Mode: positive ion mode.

spec = Spectrum(spectrum_id="S1", pepmass=686.4850, charge="1+", data=[(57.070, 3), (71.086, 4, "C5H11+"), (159.081, 7, "C11H11O+"), (161.096, 9, "C11H13O+"), (177.091, 7, "C11H13O2+"), (187.076, 13, "C12H11O2+"), (189.091, 9, "C12H13O2+"), (205.086, 44, "C12H13O3+"), (206.090, 5), (207.102, 4, "C12H15O3+"), (215.071, 5, "C13H11O3+"), (223.097, 14, "C12H15O4+"), (233.081, 32, "C13H13O4+"), (234.085, 4), (251.092, 100, "C13H15O5+"), (252.095, 13), (269.102, 87, "C13H17O6+"), (270.106, 11), (307.155, 4, "C17H23O5+"), (325.165, 31, "C17H25O6+"), (326.169, 6)])
Assignment: Likely formula C37H64O10 ([M+NH4]+, ion C37H68NO10+). Estimated probability 0.74. Retention 439 s.

spec = Spectrum(spectrum_id="S2", pepmass=586.4321, charge="1+", data=[(57.070, 15, "C4H9+"), (71.086, 19, "C5H11+"), (121.065, 12, "C8H9O+"), (149.060, 21, "C9H9O2+"), (151.039, 11, "C8H7O3+"), (163.076, 34, "C10H11O2+"), (165.055, 13, "C9H9O3+"), (167.071, 13, "C9H11O3+"), (181.050, 57, "C9H9O4+"), (181.086, 14, "C10H13O3+"), (189.091, 33, "C12H13O2+"), (193.050, 51, "C10H9O4+"), (195.065, 15, "C10H11O4+"), (207.065, 24, "C11H11O4+"), (207.102, 21, "C12H15O3+"), (209.081, 28, "C11H13O4+"), (211.060, 64, "C10H11O5+"), (213.076, 100, "C10H13O5+"), (229.071, 16, "C10H13O6+"), (235.061, 17, "C12H11O5+"), (235.097, 37, "C13H15O4+"), (249.113, 21, "C14H17O4+"), (253.071, 54, "C12H13O6+"), (267.123, 22, "C14H19O5+"), (281.102, 17, "C14H17O6+"), (285.134, 15, "C14H21O6+"), (295.118, 31, "C15H19O6+"), (309.134, 13, "C16H21O6+")])
Assignment: Likely formula C32H56O8 ([M+NH4]+, ion C32H60NO8+). This scan alone may not settle the call. Estimated probability 0.72. Retention 440 s.

spec = Spectrum(spectrum_id="S3", pepmass=567.4374, charge="1+", data=[(57.070, 5, "C4H9+"), (71.086, 5, "C5H11+"), (119.049, 3), (147.117, 4, "C11H15+"), (174.128, 5, "C12H16N+"), (175.112, 11, "C12H15O+"), (202.123, 38, "C13H16NO+"), (203.107, 5, "C13H15O2+"), (203.126, 3), (220.134, 15, "C13H18NO2+"), (221.118, 7, "C13H17O3+"), (230.118, 9, "C14H16NO2+"), (248.128, 100, "C14H18NO3+"), (249.132, 14), (266.139, 97, "C14H20NO4+"), (267.142, 15), (378.264, 6, "C22H36NO4+")])
Assignment: Tentative composition C32H59N2O6+. Estimated probability 0.66. Retention 435 s.

spec = Spectrum(spectrum_id="S4", pepmass=934.6407, charge="1+", data=[(57.070, 3), (83.049, 34, "C5H7O+"), (107.049, 30, "C7H7O+"), (149.060, 38, "C9H9O2+"), (150.064, 3), (159.081, 5, "C11H11O+"), (163.112, 79, "C11H15O+"), (164.115, 7), (205.123, 11, "C13H17O2+"), (219.175, 100, "C15H23O+"), (220.178, 12), (259.170, 5, "C17H23O2+"), (267.123, 8, "C14H19O5+"), (309.133, 4, "C16H21O6+"), (374.161, 5, "C20H24NO6+"), (392.171, 5, "C20H26NO7+"), (415.176, 52, "C23H27O7+"), (416.179, 10), (471.239, 23, "C27H35O7+"), (472.242, 6), (527.301, 15, "C31H43O7+"), (528.305, 4)])
Assignment: Tentatively CC(C)(C)c1cc(CCC(=O)OCC(CO)(COC(=O)CCc2cc(C(C)(C)C)c(O)c(C(C)(C)C)c2)COC(=O)CCc2cc(C(C)(C)C)c(O)c(C(C)(C)C)c2)cc(C(C)(C)C)c1O (C56H84O10, [M+NH4]+). Estimated probability 0.68. Retention 432 s.
Structure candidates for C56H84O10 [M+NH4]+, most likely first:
CC(C)(C)c1cc(CCC(=O)OCC(CO)(COC(=O)CCc2cc(C(C)(C)C)c(O)c(C(C)(C)C)c2)COC(=O)CCc2cc(C(C)(C)C)c(O)c(C(C)(C)C)c2)cc(C(C)(C)C)c1O, p=0.68
something else, p=0.32

spec = Spectrum(spectrum_id="S5", pepmass=612.4476, charge="1+", data=[(57.070, 8, "C4H9+"), (71.086, 9, "C5H11+"), (89.060, 3), (121.065, 6, "C8H9O+"), (143.086, 4, "C11H11+"), (161.096, 10, "C11H13O+"), (165.156, 3), (171.081, 5, "C12H11O+"), (177.091, 4), (189.091, 17, "C12H13O2+"), (205.086, 16, "C12H13O3+"), (207.102, 22, "C12H15O3+"), (208.105, 4), (215.071, 3), (217.086, 16, "C13H13O3+"), (233.081, 34, "C13H13O4+"), (234.084, 5), (235.097, 45, "C13H15O4+"), (236.100, 4), (251.091, 13, "C13H15O5+"), (261.076, 35, "C14H13O5+"), (262.080, 5), (279.087, 100, "C14H15O6+"), (280.090, 16), (297.097, 52, "C14H17O7+"), (298.100, 7), (315.165, 3), (353.160, 11)])
Assignment: Tentative composition C34H62NO8+. Estimated probability 0.54. Retention 435 s.

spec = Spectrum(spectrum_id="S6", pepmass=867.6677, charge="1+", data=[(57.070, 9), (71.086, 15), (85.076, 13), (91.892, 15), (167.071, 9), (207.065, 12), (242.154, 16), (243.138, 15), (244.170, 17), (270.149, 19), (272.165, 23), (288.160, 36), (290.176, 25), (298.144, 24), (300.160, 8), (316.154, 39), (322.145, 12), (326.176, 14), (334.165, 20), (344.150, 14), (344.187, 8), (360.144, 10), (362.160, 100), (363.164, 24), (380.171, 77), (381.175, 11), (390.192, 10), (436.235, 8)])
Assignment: Small ions: 85.076 C4H9N2+, 71.086 C5H11+, 57.070 C4H9+. No confident formula. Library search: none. Retention 435 s.

spec = Spectrum(spectrum_id="S7", pepmass=683.5214, charge="1+", data=[(57.070, 9, "C4H9+"), (71.086, 11, "C5H11+"), (95.086, 4, "C7H11+"), (149.060, 18, "C9H9O2+"), (150.091, 4), (153.055, 4), (174.128, 4), (177.055, 4), (189.128, 4), (216.139, 18, "C14H18NO+"), (217.123, 5, "C14H17O2+"), (218.154, 5, "C14H20NO+"), (221.045, 12, "C11H9O5+"), (234.149, 19, "C14H20NO2+"), (239.055, 22, "C11H11O6+"), (244.134, 27, "C15H18NO2+"), (245.137, 4), (262.144, 18, "C15H20NO3+"), (263.148, 3), (272.128, 8, "C16H18NO3+"), (280.155, 8, "C15H22NO4+"), (290.139, 20, "C16H20NO4+"), (291.143, 5), (308.150, 100, "C16H22NO5+"), (309.153, 16), (326.160, 3), (364.212, 7, "C20H30NO5+"), (382.224, 3)])
Assignment: Tentative composition C38H71N2O8+. Estimated probability 0.59. Retention 442 s.

spec = Spectrum(spectrum_id="S8", pepmass=574.4315, charge="1+", data=[(57.070, 26, "C4H9+"), (71.086, 26, "C5H11+"), (141.055, 11, "C7H9O3+"), (149.096, 27, "C10H13O+"), (151.076, 52, "C9H11O2+"), (167.070, 21, "C9H11O3+"), (169.050, 50, "C8H9O4+"), (169.086, 44, "C9H13O3+"), (177.091, 64, "C11H13O2+"), (179.071, 11, "C10H11O3+"), (179.107, 24, "C11H15O2+"), (195.065, 44, "C10H11O4+"), (195.102, 22, "C11H15O3+"), (197.081, 41, "C10H13O4+"), (205.086, 37, "C12H13O3+"), (209.117, 15, "C12H17O3+"), (221.045, 13, "C11H9O5+"), (223.061, 34, "C11H11O5+"), (223.097, 71, "C12H15O4+"), (224.100, 13), (237.113, 57, "C13H17O4+"), (241.071, 95, "C11H13O6+"), (251.092, 27, "C13H15O5+"), (255.123, 28, "C13H19O5+"), (269.103, 35, "C13H17O6+"), (283.118, 100, "C14H19O6+"), (284.122, 23), (297.133, 20, "C15H21O6+")])
Assignment: Likely formula C31H56O8 ([M+NH4]+, ion C31H60NO8+). Estimated probability 0.74. Retention 434 s.

spec = Spectrum(spectrum_id="S9", pepmass=600.4469, charge="1+", data=[(57.070, 3), (71.086, 5, "C5H11+"), (133.065, 4, "C9H9O+"), (151.076, 8, "C9H11O2+"), (161.060, 11, "C10H9O2+"), (179.071, 17, "C10H11O3+"), (189.055, 6, "C11H9O3+"), (197.081, 14, "C10H13O4+"), (207.066, 22, "C11H11O4+"), (225.076, 100, "C11H13O5+"), (226.079, 12), (281.139, 8, "C15H21O5+"), (299.149, 5, "C15H23O6+")])
Assignment: Likely formula C33H58O8 ([M+NH4]+, ion C33H62NO8+). Class: Carboxylic acids and derivatives. Estimated probability 0.82. Retention 439 s.

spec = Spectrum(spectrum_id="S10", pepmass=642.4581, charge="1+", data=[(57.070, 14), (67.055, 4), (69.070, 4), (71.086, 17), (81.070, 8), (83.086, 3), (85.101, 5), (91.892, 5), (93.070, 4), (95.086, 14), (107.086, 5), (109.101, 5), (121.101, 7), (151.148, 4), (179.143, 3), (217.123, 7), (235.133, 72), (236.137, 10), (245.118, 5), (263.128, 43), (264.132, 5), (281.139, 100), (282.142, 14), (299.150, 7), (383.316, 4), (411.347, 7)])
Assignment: Small ions: 121.101 C9H13+, 107.086 C8H11+, 95.086 C7H11+, 85.101 C6H13+, 81.070 C6H9+, 71.086 C5H11+, 57.070 C4H9+. No confident formula. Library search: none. Retention 433 s.

spec = Spectrum(spectrum_id="S11", pepmass=672.4678, charge="1+", data=[(57.070, 100, "C4H9+"), (71.086, 80, "C5H11+"), (81.070, 61, "C6H9+"), (83.086, 26, "C6H11+"), (85.101, 51, "C6H13+"), (95.086, 88, "C7H11+"), (109.101, 43, "C8H13+"), (155.143, 26, "C10H19O+"), (187.076, 22, "C12H11O2+"), (189.091, 31, "C12H13O2+"), (193.086, 20, "C11H13O3+"), (207.102, 37, "C12H15O3+"), (217.086, 21, "C13H13O3+"), (219.066, 22, "C12H11O4+"), (229.180, 31, "C13H25O3+"), (233.081, 48, "C13H13O4+"), (235.097, 43, "C13H15O4+"), (237.076, 54, "C12H13O5+"), (239.092, 45, "C12H15O5+"), (251.092, 21, "C13H15O5+"), (255.087, 26, "C12H15O6+"), (257.212, 23, "C15H29O3+"), (261.076, 38, "C14H13O5+"), (279.087, 83, "C14H15O6+"), (297.097, 84, "C14H17O7+"), (353.160, 36, "C18H25O7+"), (411.348, 49, "C25H47O4+"), (439.379, 44, "C27H51O4+")])
Assignment: Tentative composition C36H66NO10+. Estimated probability 0.53. Retention 436 s.

spec = Spectrum(spectrum_id="S12", pepmass=551.4431, charge="1+", data=[(57.070, 22, "C4H9+"), (71.086, 13, "C5H11+"), (85.101, 4), (89.060, 5), (91.892, 3), (109.065, 5, "C7H9O+"), (151.123, 17, "C9H15N2+"), (179.118, 25, "C10H15N2O+"), (180.102, 6, "C10H14NO2+"), (181.050, 6, "C9H9O4+"), (197.129, 35, "C10H17N2O2+"), (225.124, 100, "C11H17N2O3+"), (226.127, 11), (234.113, 5, "C13H16NO3+"), (243.134, 28, "C11H19N2O4+"), (248.128, 8, "C14H18NO3+"), (292.228, 8, "C18H30NO2+"), (309.254, 15, "C18H33N2O2+"), (310.257, 5), (337.249, 50, "C19H33N2O3+"), (338.252, 9), (355.260, 30, "C19H35N2O4+"), (356.263, 5), (393.311, 4), (421.307, 3), (439.318, 9, "C24H43N2O5+"), (467.385, 13, "C27H51N2O4+ (loss of C5H8O)"), (551.443, 10, "precursor")])
Assignment: Tentative composition C32H59N2O5+. Estimated probability 0.76. Retention 434 s.

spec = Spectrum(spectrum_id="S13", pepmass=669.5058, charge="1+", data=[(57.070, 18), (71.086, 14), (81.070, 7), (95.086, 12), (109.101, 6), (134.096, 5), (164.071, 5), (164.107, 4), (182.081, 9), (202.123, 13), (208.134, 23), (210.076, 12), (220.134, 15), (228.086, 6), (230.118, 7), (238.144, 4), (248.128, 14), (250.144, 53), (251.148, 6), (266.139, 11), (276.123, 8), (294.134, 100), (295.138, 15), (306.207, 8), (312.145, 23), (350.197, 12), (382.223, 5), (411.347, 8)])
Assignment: Tentative formulas, best first: C37H69N2O8+ (score 0.80, explains 95%). Assuming C37H69N2O8+: fragment formulas: 411.347 C25H47O4+, 382.223 C20H32NO6+, 350.197 C19H28NO5+, 312.145 C15H22NO6+, 306.207 C18H28NO3+, 294.134 C15H20NO5+, 276.123 C15H18NO4+, 266.139 C14H20NO4+, 250.144 C14H20NO3+, 248.128 C14H18NO3+, 238.144 C13H20NO3+, 230.118 C14H16NO2+, 228.086 C10H14NO5+, 220.134 C13H18NO2+, 210.076 C10H12NO4+, 208.134 C12H18NO2+, 202.123 C13H16NO+, 182.081 C9H12NO3+, 164.107 C10H14NO+, 164.071 C9H10NO2+, 134.096 C9H12N+, 109.101 C8H13+, 95.086 C7H11+, 81.070 C6H9+, 71.086 C5H11+, 57.070 C4H9+. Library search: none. Retention 440 s.

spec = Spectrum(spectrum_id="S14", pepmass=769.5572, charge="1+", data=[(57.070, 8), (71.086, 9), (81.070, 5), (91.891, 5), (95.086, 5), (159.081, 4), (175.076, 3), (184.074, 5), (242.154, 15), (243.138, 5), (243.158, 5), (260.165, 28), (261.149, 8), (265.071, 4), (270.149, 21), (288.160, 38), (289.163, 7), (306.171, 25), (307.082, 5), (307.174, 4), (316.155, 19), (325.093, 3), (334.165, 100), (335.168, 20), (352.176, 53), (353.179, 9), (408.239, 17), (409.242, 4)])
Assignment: Small ions: 95.086 C7H11+, 81.070 C6H9+, 71.086 C5H11+, 57.070 C4H9+. No confident formula. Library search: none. Retention 439 s.

spec = Spectrum(spectrum_id="S15", pepmass=637.4795, charge="1+", data=[(57.070, 35, "C4H9+"), (71.086, 11, "C5H11+"), (137.108, 4, "C8H13N2+"), (139.123, 13, "C8H15N2+"), (177.139, 10, "C11H17N2+"), (178.122, 4, "C11H16NO+"), (205.134, 16, "C12H17N2O+"), (206.118, 8, "C12H16NO2+"), (223.144, 100, "C12H19N2O2+"), (224.129, 5, "C12H18NO3+"), (224.148, 12), (241.155, 6, "C12H21N2O3+"), (251.139, 30, "C13H19N2O3+"), (252.123, 5, "C13H18NO4+"), (269.150, 71, "C13H21N2O4+"), (270.154, 8), (307.203, 5, "C17H27N2O3+"), (311.161, 19, "C15H23N2O5+"), (335.197, 13, "C18H27N2O4+"), (335.269, 5, "C20H35N2O2+"), (353.208, 18, "C18H29N2O5+"), (363.265, 11, "C21H35N2O3+"), (381.275, 25, "C21H37N2O4+"), (382.279, 5), (395.291, 5, "C22H39N2O4+"), (423.286, 19, "C23H39N2O5+"), (424.290, 5), (465.332, 8, "C26H45N2O5+")])
Assignment: Tentative composition C36H65N2O7+. Estimated probability 0.50. Retention 437 s.

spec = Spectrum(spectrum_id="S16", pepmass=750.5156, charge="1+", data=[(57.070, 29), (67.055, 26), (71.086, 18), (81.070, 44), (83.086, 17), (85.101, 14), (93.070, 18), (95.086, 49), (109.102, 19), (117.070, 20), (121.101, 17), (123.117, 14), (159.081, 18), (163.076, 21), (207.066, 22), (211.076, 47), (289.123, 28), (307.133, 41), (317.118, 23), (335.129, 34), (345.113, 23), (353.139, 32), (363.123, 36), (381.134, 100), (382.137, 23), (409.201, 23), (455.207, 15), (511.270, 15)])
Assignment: Small ions: 123.117 C9H15+, 121.101 C9H13+, 117.070 C9H9+, 109.102 C8H13+, 95.086 C7H11+, 93.070 C7H9+, 85.101 C6H13+, 83.086 C6H11+, 81.070 C6H9+, 71.086 C5H11+, 67.055 C5H7+, 57.070 C4H9+. No confident formula. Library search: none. Retention 440 s.

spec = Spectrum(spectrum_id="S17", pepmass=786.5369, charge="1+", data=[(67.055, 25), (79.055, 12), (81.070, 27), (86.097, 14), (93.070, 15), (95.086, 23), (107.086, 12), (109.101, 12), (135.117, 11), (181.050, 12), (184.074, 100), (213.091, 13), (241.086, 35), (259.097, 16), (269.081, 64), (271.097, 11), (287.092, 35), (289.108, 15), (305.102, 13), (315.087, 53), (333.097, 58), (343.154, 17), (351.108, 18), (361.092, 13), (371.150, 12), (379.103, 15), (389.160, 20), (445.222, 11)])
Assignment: Small ions: 135.117 C10H15+, 109.101 C8H13+, 107.086 C8H11+, 95.086 C7H11+, 93.070 C7H9+, 86.097 C5H12N+, 81.070 C6H9+, 79.055 C6H7+, 67.055 C5H7+. No confident formula. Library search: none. Retention 442 s.

spec = Spectrum(spectrum_id="S18", pepmass=469.3535, charge="1+", data=[(57.070, 20, "C4H9+"), (71.086, 22, "C5H11+"), (89.060, 6), (93.070, 17, "C7H9+"), (95.086, 12, "C7H11+"), (105.070, 5, "C8H9+"), (111.081, 5, "C7H11O+"), (121.065, 20, "C8H9O+"), (123.081, 43, "C8H11O+"), (139.076, 17, "C8H11O2+"), (149.060, 37, "C9H9O2+"), (153.091, 6, "C9H13O2+"), (167.070, 63, "C9H11O3+"), (168.074, 7), (175.148, 6, "C13H19+"), (181.086, 8, "C10H13O3+"), (182.118, 6), (185.081, 24, "C9H13O4+"), (195.065, 100, "C10H11O4+"), (196.069, 10), (199.097, 6, "C10H15O4+"), (210.113, 21), (213.076, 7, "C10H13O5+"), (221.154, 7, "C14H21O2+"), (227.092, 6, "C11H15O5+"), (228.123, 9), (265.144, 6), (267.160, 6, "C15H23O4+")])
Assignment: Likely formula C27H48O6 ([M+H]+, ion C27H49O6+). Estimated probability 0.74. Retention 433 s.

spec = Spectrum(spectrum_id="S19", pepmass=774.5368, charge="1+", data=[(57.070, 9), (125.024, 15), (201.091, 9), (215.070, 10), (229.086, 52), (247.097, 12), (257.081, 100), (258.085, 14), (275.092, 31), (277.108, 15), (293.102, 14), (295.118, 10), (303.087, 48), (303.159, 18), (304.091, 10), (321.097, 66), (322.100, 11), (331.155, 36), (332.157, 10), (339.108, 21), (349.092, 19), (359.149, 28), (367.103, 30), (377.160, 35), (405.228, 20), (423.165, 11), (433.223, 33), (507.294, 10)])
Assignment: Small ions: 125.024 C6H5O3+, 57.070 C4H9+. No confident formula. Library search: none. Retention 438 s.

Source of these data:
Organism: Mus musculus
MS platform: Q Exactive
Method: C18 positive mode DDA Q Exactive
Project: Maternal Infant Mouse Antibiotics
